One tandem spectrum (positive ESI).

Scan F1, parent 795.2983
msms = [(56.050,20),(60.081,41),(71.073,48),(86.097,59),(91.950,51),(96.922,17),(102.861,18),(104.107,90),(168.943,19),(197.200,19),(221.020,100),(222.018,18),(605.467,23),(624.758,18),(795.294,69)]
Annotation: Unassigned. tR 14.0 min. Collision energy 53.

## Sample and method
Sample origin: Rattus norvegicus
Instrument: Thermo Q Exactive Orbitrap
Sample: material: serum; treatment: vehicle (saline); time: 3 weeks treatment; health: chronic social isolation (depression model); group: Chronic social isolation; chromatography: HILIC; SeQuant ZIC-HILIC (150 x 2.1mm,5um)
Data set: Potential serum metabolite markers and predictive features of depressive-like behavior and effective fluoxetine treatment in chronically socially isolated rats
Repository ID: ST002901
